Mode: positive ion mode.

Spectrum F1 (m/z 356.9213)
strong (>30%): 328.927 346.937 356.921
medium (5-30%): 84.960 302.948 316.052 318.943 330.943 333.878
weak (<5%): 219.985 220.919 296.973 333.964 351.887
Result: Likely inorganic or metal-containing ion. (p = 0.80). Observed at 0.6 min.

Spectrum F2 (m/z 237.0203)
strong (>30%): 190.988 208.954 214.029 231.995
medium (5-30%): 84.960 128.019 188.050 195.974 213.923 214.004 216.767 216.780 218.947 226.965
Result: No confident formula. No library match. Observed at 0.6 min.

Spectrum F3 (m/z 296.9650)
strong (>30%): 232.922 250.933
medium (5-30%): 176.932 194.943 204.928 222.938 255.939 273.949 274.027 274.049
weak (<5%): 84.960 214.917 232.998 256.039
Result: Likely inorganic or metal-containing ion. (p = 0.80). Observed at 0.6 min.

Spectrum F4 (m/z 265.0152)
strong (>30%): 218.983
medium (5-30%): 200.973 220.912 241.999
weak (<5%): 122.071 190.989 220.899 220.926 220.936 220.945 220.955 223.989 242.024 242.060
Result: Likely metal adduct ion. (p = 0.66). Observed at 0.6 min.

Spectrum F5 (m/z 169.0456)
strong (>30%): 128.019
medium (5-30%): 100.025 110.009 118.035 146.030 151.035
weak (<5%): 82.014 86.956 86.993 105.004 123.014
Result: Reads as magnesium adduct ion (MgC5H9N2O3+). (p = 0.93). Observed at 0.6 min.

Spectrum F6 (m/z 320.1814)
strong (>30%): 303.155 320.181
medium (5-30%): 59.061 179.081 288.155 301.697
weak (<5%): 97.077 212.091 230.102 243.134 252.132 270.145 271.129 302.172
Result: Neutral losses: NH3 to 303.155, H2O to 302.172, CH4O to 288.155. Fragments with one fitting formula: 97.077 C5H9N2+. No confident formula. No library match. Observed at 0.6 min.

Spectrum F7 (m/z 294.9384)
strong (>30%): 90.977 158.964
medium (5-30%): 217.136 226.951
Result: Likely inorganic or metal-containing ion. (p = 0.80). Observed at 0.7 min.

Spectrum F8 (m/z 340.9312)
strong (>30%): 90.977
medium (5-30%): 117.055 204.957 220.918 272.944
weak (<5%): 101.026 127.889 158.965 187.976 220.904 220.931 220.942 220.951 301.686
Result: Likely inorganic or metal-containing ion. (p = 0.80). Observed at 0.7 min.

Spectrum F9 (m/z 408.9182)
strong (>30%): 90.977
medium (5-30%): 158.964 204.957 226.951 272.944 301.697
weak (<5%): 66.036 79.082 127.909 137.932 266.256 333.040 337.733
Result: Likely inorganic or metal-containing ion. (p = 0.80). Observed at 0.7 min.

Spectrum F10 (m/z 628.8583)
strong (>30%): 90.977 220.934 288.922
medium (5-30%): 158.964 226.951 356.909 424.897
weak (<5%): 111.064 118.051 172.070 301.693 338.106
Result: Likely inorganic or metal-containing ion. (p = 0.80). Observed at 0.7 min.

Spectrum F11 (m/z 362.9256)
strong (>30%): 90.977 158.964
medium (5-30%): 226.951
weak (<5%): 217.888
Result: Likely inorganic or metal-containing ion. (p = 0.80). Observed at 0.7 min.

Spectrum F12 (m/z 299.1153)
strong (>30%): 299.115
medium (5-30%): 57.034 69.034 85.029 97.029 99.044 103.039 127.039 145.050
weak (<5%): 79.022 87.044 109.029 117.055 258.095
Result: Fragments with one fitting formula: 127.039 C6H7O3+, 117.055 C5H9O3+, 109.029 C6H5O2+, 103.039 C4H7O3+, 99.044 C5H7O2+, 97.029 C5H5O2+, 87.044 C4H7O2+, 85.029 C4H5O2+, 69.034 C4H5O+. Candidate ion formulas, none certain: C13H20N2O4P+ (score 0.39, explains 80%). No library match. Observed at 0.7 min.

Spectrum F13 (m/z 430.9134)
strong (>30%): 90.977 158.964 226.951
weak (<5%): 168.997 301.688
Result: Likely inorganic or metal-containing ion. (p = 0.80). Observed at 0.7 min.

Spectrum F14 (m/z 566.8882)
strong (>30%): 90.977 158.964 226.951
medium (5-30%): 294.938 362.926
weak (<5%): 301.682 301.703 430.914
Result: Likely inorganic or metal-containing ion. (p = 0.80). Observed at 0.7 min.

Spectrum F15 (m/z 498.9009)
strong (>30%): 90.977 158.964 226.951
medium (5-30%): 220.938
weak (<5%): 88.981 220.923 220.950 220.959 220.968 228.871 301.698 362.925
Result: Reads as salt cluster ion (C7H3O10F6Na6+). (p = 0.96). Observed at 0.7 min.

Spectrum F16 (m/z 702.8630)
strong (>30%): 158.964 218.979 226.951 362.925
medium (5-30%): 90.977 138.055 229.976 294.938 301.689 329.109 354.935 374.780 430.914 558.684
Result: Reads as salt cluster ion (C7H14O21P2Na9+). (p = 0.82). Observed at 0.7 min.

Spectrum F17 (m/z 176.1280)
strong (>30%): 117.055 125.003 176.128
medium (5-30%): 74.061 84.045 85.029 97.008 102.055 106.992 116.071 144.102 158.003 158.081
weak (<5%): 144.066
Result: Ion formula C8H18NO3+; adduct and structure open. Observed at 0.7 min.

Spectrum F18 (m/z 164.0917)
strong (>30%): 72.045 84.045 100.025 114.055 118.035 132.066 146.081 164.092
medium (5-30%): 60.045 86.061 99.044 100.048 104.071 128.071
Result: Neutral losses: H2O to 146.081, CH4O to 132.066, 2 H2O to 128.071, C2H4O2 to 104.071. Fragments with one fitting formula: 146.081 C6H12NO3+, 132.066 C5H10NO3+, 104.071 C4H10NO2+, 86.061 C4H8NO+. No confident formula. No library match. Observed at 0.7 min.

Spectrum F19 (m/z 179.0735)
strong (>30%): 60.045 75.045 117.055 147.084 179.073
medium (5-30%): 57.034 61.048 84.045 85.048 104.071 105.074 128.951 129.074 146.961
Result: Neutral losses: C2H2O3 to 105.074. Fragments with one fitting formula: 117.055 C5H9O3+, 104.071 C4H10NO2+. No confident formula. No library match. Observed at 0.7 min.

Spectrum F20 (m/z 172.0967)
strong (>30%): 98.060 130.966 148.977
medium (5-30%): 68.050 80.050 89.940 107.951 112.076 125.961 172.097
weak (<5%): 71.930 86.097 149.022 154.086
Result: Ion formula C8H14NO3+; adduct and structure open. This ion alone may not settle the call. Much of the strong signal is not assigned to this ion. Observed at 0.7 min.

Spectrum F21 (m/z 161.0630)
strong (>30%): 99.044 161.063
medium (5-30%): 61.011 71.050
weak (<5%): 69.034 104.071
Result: Best ion formula, uncertain: C7H13O2S+. (p = 0.84). Observed at 0.7 min.
Structure candidates for C7H13O2S [M]+, most likely first: [(E)-4-methoxy-4-oxobut-2-enyl]-dimethylsulfanium, COC(=O)C=CC[S+](C)C 0.10 | C=C(C[S+](C)C)C(=O)OC (in silico) 0.05 | CC(=O)C(=O)CC[S+](C)C (in silico) 0.04 | none of these 0.81
Annotated peaks: 61.011 = C2H5S+ | 71.050 = C4H7O+ (C3H6OS lost) | 99.044 = C5H7O2+ (C2H6S lost) | 161.063 = C7H13O2S+ precursor

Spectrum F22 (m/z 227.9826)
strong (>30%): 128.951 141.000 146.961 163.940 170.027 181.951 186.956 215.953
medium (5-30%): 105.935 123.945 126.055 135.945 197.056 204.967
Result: Likely inorganic or metal-containing ion. (p = 0.80). Observed at 0.7 min.

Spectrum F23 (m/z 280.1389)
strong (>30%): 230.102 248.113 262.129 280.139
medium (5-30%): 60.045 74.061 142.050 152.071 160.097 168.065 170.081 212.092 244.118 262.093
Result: Likely formula C11H21NO7 ([M+H]+, ion C11H22NO7+). A better scan would help confirm this. (p = 0.79). Observed at 0.8 min.
Annotated peaks: 60.045 = C2H6NO+ | 74.061 = C3H8NO+ | 142.050 = C6H8NO3+ | 152.071 = C8H10NO2+ | 160.097 = C7H14NO3+ | 168.065 = C8H10NO3+ | 170.081 = C8H12NO3+ | 212.092 = C10H14NO4+ (CH8O3 lost) | 230.102 = C10H16NO5+ (CH6O2 lost) | 244.118 = C11H18NO5+ (2 H2O lost) | 248.113 = C10H18NO6+ (CH4O lost) | 262.129 = C11H20NO6+ (H2O lost) | 280.139 = C11H22NO7+ precursor

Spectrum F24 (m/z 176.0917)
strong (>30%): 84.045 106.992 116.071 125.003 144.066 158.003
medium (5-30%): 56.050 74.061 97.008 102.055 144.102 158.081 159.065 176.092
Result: Likely formula C7H13NO4 ([M+H]+, ion C7H14NO4+). (p = 0.94). Observed at 0.8 min.
Structure candidates for C7H13NO4 [M+H]+, most likely first: dimethyl 2-aminopentanedioate, COC(=O)CCC(N)C(=O)OC 0.43 | Poly(gamma-ethyl L-glutamate), CCOC(=O)CCC(N)C(=O)O 0.04 | none of these 0.53
Annotated peaks: 56.050 = C3H6N+ | 74.061 = C3H8NO+ | 84.045 = C4H6NO+ (C3H8O3 lost) | 102.055 = C4H8NO2+ (C3H6O2 lost) | 116.071 = C5H10NO2+ (C2H4O2 lost) | 144.066 = C6H10NO3+ (CH4O lost) | 158.081 = C7H12NO3+ (H2O lost) | 159.065 = C7H11O4+ (NH3 lost) | 176.092 = C7H14NO4+ precursor

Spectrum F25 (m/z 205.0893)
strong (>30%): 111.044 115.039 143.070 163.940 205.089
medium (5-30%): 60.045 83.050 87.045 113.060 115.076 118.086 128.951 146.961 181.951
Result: Fragments with one fitting formula: 143.070 C7H11O3+, 115.076 C6H11O2+, 115.039 C5H7O3+, 113.060 C6H9O2+, 87.045 C4H7O2+, 83.050 C5H7O+. No confident formula. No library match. Observed at 0.8 min.

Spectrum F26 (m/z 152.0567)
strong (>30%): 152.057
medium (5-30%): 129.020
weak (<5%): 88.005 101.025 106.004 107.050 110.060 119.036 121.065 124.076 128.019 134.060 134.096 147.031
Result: Best ion formula, uncertain: C5H6N5O+. Observed at 0.8 min.

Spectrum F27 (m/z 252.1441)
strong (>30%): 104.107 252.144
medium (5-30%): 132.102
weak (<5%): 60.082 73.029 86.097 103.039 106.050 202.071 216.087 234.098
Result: Likely formula C10H22NO6 ([M]+, ion C10H22NO6+). (p = 0.80). Observed at 0.8 min.
Structure candidates for C10H22NO6 [M]+, most likely first: C[N+](C)(C)CCOC(=O)C(O)C(O)C(O)CO (in silico) 0.20 | none of these 0.80
Annotated peaks: 104.107 = C5H14NO+ | 132.102 = C6H14NO2+ | 252.144 = C10H22NO6+ precursor

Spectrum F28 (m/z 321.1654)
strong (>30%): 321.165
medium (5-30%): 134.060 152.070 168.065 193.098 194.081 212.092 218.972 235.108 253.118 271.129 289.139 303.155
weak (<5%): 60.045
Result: Likely formula C13H24N2O7 ([M+H]+, ion C13H25N2O7+). A better scan would help confirm this. (p = 0.90). Observed at 0.8 min.
Annotated peaks: 60.045 = C2H6NO+ | 134.060 = C8H8NO+ | 152.070 = C8H10NO2+ | 168.065 = C8H10NO3+ | 193.098 = C10H13N2O2+ | 194.081 = C10H12NO3+ | 212.092 = C10H14NO4+ | 235.108 = C12H15N2O3+ (CH10O4 lost) | 253.118 = C12H17N2O4+ (CH8O3 lost) | 271.129 = C12H19N2O5+ (CH6O2 lost) | 289.139 = C12H21N2O6+ (CH4O lost) | 303.155 = C13H23N2O6+ (H2O lost) | 321.165 = C13H25N2O7+ precursor

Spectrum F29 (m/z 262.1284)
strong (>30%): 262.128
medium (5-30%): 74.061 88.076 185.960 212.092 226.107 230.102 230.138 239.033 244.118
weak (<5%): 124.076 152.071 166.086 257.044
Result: [M+H]+ of C11H19NO6; probably Mycosporine serinol, COC1=C(NC(CO)CO)CC(O)(CO)CC1=O or a near isomer. (p = 0.71). Observed at 0.8 min.
Structure candidates for C11H19NO6 [M+H]+, most likely first: Mycosporine serinol, COC1=C(NC(CO)CO)CC(O)(CO)CC1=O 0.16 | none of these 0.84
Annotated peaks: 74.061 = C3H8NO+ | 88.076 = C4H10NO+ | 124.076 = C7H10NO+ | 152.071 = C8H10NO2+ | 166.086 = C9H12NO2+ (C2H8O4 lost) | 212.092 = C10H14NO4+ (CH6O2 lost) | 226.107 = C11H16NO4+ (2 H2O lost) | 230.102 = C10H16NO5+ (CH4O lost) | 244.118 = C11H18NO5+ (H2O lost) | 262.128 = C11H20NO6+ precursor

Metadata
Study organism: Synechococcus and Environmental
MS platform: Q-Exactive HF
Preparation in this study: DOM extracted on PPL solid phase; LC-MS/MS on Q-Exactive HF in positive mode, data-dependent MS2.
Method: Q-Exactive HF, positive mode, MS2
Dataset: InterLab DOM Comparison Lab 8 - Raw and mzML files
Keywords: InterLab DOM Samples
